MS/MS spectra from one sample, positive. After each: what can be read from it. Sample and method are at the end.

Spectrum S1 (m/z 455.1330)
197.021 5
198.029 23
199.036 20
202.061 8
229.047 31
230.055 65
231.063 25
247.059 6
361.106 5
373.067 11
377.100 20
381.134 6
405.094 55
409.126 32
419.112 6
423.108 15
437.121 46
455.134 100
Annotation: Ion formula probably C24H23O9+. May be an in-source fragment. Eluted at 4.0 min.

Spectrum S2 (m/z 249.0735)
81.070 7 C6H9+ (loss of C5H5NaO5)
84.960 11
93.070 3
105.070 5 C8H9+ (loss of C3H5NaO5)
125.987 6
149.060 4
161.060 3
185.132 3
189.055 6 C11H9O3+ (loss of H5NaO2)
199.036 62
201.128 3
203.069 9 C10H12NaO3+ (loss of CH2O2)
203.143 4
208.069 7
213.052 11
231.063 100 C11H12NaO4+ (loss of H2O)
231.138 6
249.074 17 C11H14NaO5+ (precursor)
Annotation: Tentatively Genipin, COC(=O)C1=COC(O)C2C(CO)=CCC12 (C11H14O5, [M+Na]+). Likely class: Prenol lipids. Eluted at 4.0 min.
Candidates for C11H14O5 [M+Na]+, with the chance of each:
  0.56 Genipin, COC(=O)C1=COC(O)C2C(CO)=CCC12
  0.07 COC(=O)C1=C2CCC(C)=C2C(O)OC1O
  0.37 other

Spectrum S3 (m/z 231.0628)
81.034 6 C5H5O+ (loss of C6H7NaO3)
81.071 12 C6H9+ (loss of C5H3NaO4)
85.029 8 C4H5O2+ (loss of C7H7NaO2)
91.055 6 C7H7+ (loss of C4H5NaO4)
119.086 6 C9H11+ (loss of C2HNaO4)
127.039 7 C6H7O3+ (loss of C5H5NaO)
143.085 12
145.102 12
157.101 9
171.044 8 C11H7O2+ (loss of H5NaO2)
185.133 12
188.119 7
199.037 78 C10H8NaO3+ (loss of CH4O)
203.068 12 C10H12NaO3+ (loss of CO)
203.142 9
213.052 27 C11H10NaO3+ (loss of H2O)
213.127 20
231.063 100 C11H12NaO4+ (precursor)
Annotation: C11H12NaO4+; most likely C11H12O4 as [M+Na]+. No structure assigned. A better scan would help confirm this. Eluted at 4.0 min.

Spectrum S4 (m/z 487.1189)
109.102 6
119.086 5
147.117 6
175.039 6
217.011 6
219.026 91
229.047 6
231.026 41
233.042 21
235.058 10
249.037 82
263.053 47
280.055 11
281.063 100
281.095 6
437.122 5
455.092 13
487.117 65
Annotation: Low-mass fragments fit 147.117 C11H15+, 119.086 C9H11+, 109.102 C8H13+. No confident formula. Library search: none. Eluted at 4.0 min.

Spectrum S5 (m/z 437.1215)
95.086 5 C7H11+
119.086 5 C9H11+
145.101 9 C11H13+
173.132 4 C13H17+
187.148 6 C14H19+
189.128 6 C13H17O+
197.022 6 C10H6NaO3+
198.029 10 C10H7NaO3+•
202.061 8 C10H11NaO3+•
207.065 7 C11H11O4+
224.093 7
229.048 10 C11H10NaO4+
230.055 35 C11H11NaO4+•
261.073 35
368.042 7
373.068 5
405.096 5 C21H18NaO7+ (loss of CH4O)
437.121 100 C22H22NaO8+ (precursor)
Annotation: The ion is C22H22NaO8+. Eluted at 4.1 min.

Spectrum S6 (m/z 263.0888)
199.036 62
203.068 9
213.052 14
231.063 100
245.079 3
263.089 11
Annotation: Losses from the precursor: CH4O to 231.063. Candidate ion formulas, none certain: C12H16NaO5+ (score 0.52, explains 81%). If right, neutral C12H16O5, [M+Na]+. Assuming C12H16NaO5+: fragments: 231.063 C11H12NaO4+, 203.068 C10H12NaO3+. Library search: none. Eluted at 4.1 min.

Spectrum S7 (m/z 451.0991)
119.086 6 C9H11+
198.029 16 C10H7NaO3+•
201.052 6 C10H10NaO3+
202.060 19 C10H11NaO3+•
207.065 6 C11H11O4+
229.047 19 C11H10NaO4+
230.056 10 C11H11NaO4+•
237.014 8
243.026 15
244.034 100 C11H9NaO5+•
245.042 23 C11H10NaO5+
347.091 5 C19H16NaO5+ (loss of C3H4O4)
375.084 21 C20H16NaO6+ (loss of C2H4O3)
391.078 11
407.110 62 C21H20NaO7+ (loss of CO2)
419.073 9
423.104 34
451.100 75 C22H20NaO9+ (precursor)
Annotation: Ion formula probably C22H20NaO9+. Another ion of the same compound would help confirm this. Eluted at 4.1 min.

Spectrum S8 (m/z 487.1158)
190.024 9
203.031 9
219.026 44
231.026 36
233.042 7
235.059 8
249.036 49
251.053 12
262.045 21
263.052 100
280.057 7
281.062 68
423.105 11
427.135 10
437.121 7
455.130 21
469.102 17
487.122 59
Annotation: No confident formula. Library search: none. Eluted at 4.1 min.

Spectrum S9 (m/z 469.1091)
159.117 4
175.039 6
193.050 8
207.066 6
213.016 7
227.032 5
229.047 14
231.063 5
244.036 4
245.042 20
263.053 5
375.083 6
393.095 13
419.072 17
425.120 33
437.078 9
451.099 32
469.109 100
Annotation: Losses from the precursor: H2O to 451.099, CO2 to 425.120. No confident formula. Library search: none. Eluted at 4.1 min.

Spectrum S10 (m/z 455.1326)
197.021 22 C10H6NaO3+
198.028 66 C10H7NaO3+•
199.036 42 C10H8NaO3+
201.052 15 C10H10NaO3+
202.060 40 C10H11NaO3+•
229.047 100 C11H10NaO4+
230.055 34 C11H11NaO4+•
231.062 50 C11H12NaO4+
247.058 19 C11H12NaO5+
248.065 46
373.067 23
377.100 23 C20H18NaO6+ (loss of C2H6O3)
405.094 73
409.126 35 C21H22NaO7+ (loss of CH2O2)
419.112 8
423.106 25 C21H20NaO8+ (loss of CH4O)
437.120 78 C22H22NaO8+ (loss of H2O)
455.133 100 C22H24NaO9+ (precursor)
Annotation: Ion formula probably C22H24NaO9+. Eluted at 4.1 min.

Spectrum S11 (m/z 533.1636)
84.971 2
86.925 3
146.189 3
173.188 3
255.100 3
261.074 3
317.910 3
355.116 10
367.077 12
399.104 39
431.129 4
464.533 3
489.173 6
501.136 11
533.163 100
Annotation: Ion formula probably C24H30NaO12+. Eluted at 4.1 min.

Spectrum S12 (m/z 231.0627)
95.050 5 C6H7O+ (loss of C5H5NaO3)
112.918 4
117.918 5
147.081 5 C10H11O+ (loss of CHNaO3)
169.066 5
171.043 5
190.087 5
199.037 72 C10H8NaO3+ (loss of CH4O)
203.070 8
213.052 20 C11H10NaO3+ (loss of H2O)
213.128 15
231.062 100 C11H12NaO4+ (precursor)
Annotation: C11H12NaO4+; most likely C11H12O4 as [M+Na]+. No structure assigned. A better scan would help confirm this. Eluted at 4.1 min.

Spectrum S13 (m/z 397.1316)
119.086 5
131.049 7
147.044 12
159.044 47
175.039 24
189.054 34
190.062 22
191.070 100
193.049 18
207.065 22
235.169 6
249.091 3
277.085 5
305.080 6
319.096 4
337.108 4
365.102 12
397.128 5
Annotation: Candidate ion formulas, none certain: C19H25O7S+ (score 0.14, explains 78%). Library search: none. Eluted at 4.1 min.

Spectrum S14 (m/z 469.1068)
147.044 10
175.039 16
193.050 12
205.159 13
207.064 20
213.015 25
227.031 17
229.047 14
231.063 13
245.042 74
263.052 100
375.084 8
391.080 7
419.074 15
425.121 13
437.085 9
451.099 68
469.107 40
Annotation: Losses from the precursor: H2O to 451.099. No confident formula. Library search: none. Eluted at 4.2 min.

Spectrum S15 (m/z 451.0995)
95.086 4 C7H11+
175.040 4
193.052 4
198.028 3
201.053 5 C10H10NaO3+
202.060 5
207.066 7 C11H11O4+
208.069 5
229.047 70 C11H10NaO4+
244.034 4
245.042 100 C11H10NaO5+
246.050 26 C11H11NaO5+•
247.056 4
265.104 4
327.319 4
375.086 6 C22H15O6+ (loss of H5NaO3)
407.110 86
451.097 20 C22H20NaO9+ (precursor)
Annotation: C22H20NaO9+; most likely C22H20O9 as [M+Na]+. No structure assigned. Eluted at 4.2 min.

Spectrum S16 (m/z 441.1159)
175.039 15 C10H7O3+
176.044 17 C8H9NaO3+•
177.052 13
179.031 21 C7H8NaO4+
193.050 9 C10H9O4+
203.035 8
207.063 26 C9H12NaO4+
218.057 10
219.062 100 C10H12NaO4+
235.058 41 C10H12NaO5+
236.065 55 C10H13NaO5+•
332.086 6
373.196 83
381.096 6 C19H18NaO7+ (loss of C2H4O2)
391.082 7
409.094 11
423.107 11 C21H20NaO8+ (loss of H2O)
441.115 63 C21H22NaO9+ (precursor)
Annotation: C21H22NaO9+; most likely C21H22O9 as [M+Na]+. No structure assigned. A better scan would help confirm this. Eluted at 4.2 min.

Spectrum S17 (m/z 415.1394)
119.086 6 C9H11+
131.049 7 C9H7O+
147.044 20 C9H7O2+
148.047 8
159.044 38 C10H7O2+
160.047 31
175.039 38 C10H7O3+
176.042 26
189.054 18 C11H9O3+
190.059 20
191.070 100 C11H11O3+
192.074 93
193.049 32 C10H9O4+
194.053 21
207.065 61 C11H11O4+
208.068 41
366.105 28
398.131 40
Annotation: Ion formula probably C22H23O8+. Eluted at 4.2 min.

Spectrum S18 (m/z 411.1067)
145.028 7 C9H5O2+
161.023 5 C9H5O3+
173.023 18
187.039 13 C11H7O3+
191.034 16 C10H7O4+
193.049 4 C10H9O4+
205.049 100 C11H9O4+
207.065 15 C11H11O4+
219.065 13 C12H11O4+ (loss of C10H8O4)
263.070 5 C17H11O3+ (loss of C5H8O5)
273.054 4
291.065 9
319.060 10 C19H11O5+ (loss of C3H8O3)
347.054 5
351.086 7
379.080 10
397.091 5
411.106 5 C22H19O8+ (precursor)
Annotation: Ion formula probably C22H19O8+. Eluted at 4.3 min.

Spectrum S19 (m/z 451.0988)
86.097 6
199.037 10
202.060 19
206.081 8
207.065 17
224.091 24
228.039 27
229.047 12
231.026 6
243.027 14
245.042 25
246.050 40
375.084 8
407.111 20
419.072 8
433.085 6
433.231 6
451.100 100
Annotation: Losses from the precursor: CO2 to 407.111. Low-mass fragments fit 86.097 C5H12N+. No confident formula. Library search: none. Eluted at 4.3 min.

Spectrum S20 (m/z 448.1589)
147.044 14 C9H7O2+
165.055 4
175.039 35 C10H7O3+
179.070 2
193.049 34 C10H9O4+
207.065 100 C11H11O4+
275.070 3
303.065 4
331.060 4
335.091 5 C20H15O5+ (loss of C2H11NO4)
363.086 9
381.096 2
395.112 2
Annotation: C22H26NO9+; most likely C22H22O9 as [M+NH4]+. No structure assigned. Eluted at 4.3 min.
Candidates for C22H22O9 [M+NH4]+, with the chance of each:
  0.21 COc1cc(C=CC(=O)Oc2c(OC)cc(C=CC(=O)O)cc2OC)cc(OC)c1O
  0.79 other

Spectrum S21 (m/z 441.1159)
119.050 7 C8H7O+
135.080 14 C9H11O+
147.044 33 C9H7O2+
165.054 11 C9H9O3+
175.039 61 C10H7O3+
179.070 18 C10H11O3+
193.049 55 C10H9O4+
203.034 50 C11H7O4+
207.065 72 C11H11O4+
219.062 11 C10H12NaO4+
235.060 100 C12H11O5+
289.049 7
349.071 8 C20H13O6+ (loss of CH9NaO3)
377.063 13
391.080 7
409.090 12 C20H18NaO8+ (loss of CH4O)
423.104 9
441.112 30 C21H22NaO9+ (precursor)
Annotation: Ion formula probably C21H22NaO9+. Another ion of the same compound would help confirm this. Eluted at 4.3 min.

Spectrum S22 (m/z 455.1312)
197.021 24 C10H6NaO3+
198.029 19 C10H7NaO3+•
199.036 15 C10H8NaO3+
202.060 5
229.047 100 C11H10NaO4+
230.054 5
231.062 19 C11H12NaO4+
247.057 5
249.073 18 C11H14NaO5+
338.102 4
345.073 4
373.068 20
377.099 13 C20H18NaO6+ (loss of C2H6O3)
405.094 36
409.125 19
423.104 15
437.120 38 C22H22NaO8+ (loss of H2O)
455.132 30 C22H24NaO9+ (precursor)
Annotation: Ion formula probably C22H24NaO9+. Eluted at 4.3 min.

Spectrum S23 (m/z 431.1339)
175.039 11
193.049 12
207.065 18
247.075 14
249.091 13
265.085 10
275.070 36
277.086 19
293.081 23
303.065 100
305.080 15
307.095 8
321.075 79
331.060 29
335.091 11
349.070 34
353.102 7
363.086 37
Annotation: C22H23O9+; most likely C22H22O9 as [M+H]+. No structure assigned. Eluted at 4.4 min.

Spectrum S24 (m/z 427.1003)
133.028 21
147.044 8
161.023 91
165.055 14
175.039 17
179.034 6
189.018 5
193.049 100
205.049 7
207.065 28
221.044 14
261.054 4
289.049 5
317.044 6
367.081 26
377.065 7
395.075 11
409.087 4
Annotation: Losses from the precursor: CH4O to 395.075, C2H4O2 to 367.081. No confident formula. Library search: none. Eluted at 4.4 min.

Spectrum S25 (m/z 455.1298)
197.021 25 C10H6NaO3+
198.029 16 C10H7NaO3+•
199.036 15 C10H8NaO3+
202.060 5
229.047 100 C11H10NaO4+
230.056 3
231.063 20 C11H12NaO4+
244.036 3
247.058 3
276.076 2
345.075 3
373.068 18
377.099 10
405.094 30
409.126 9 C21H22NaO7+ (loss of CH2O2)
423.104 13
437.120 34 C22H22NaO8+ (loss of H2O)
455.134 20 C22H24NaO9+ (precursor)
Annotation: Ion formula probably C22H24NaO9+. Eluted at 4.4 min.

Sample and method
Sample origin: Stachytarpheta cayennensis
MS platform: Q Exactive
Preparation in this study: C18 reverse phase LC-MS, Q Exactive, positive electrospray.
Sample metadata: extract: methanol-water (4:1); material: plant; latitude and longitude as deposited: 21.64 N, 158.06 W; method: C18 reverse phase, positive mode, Q Exactive
Study: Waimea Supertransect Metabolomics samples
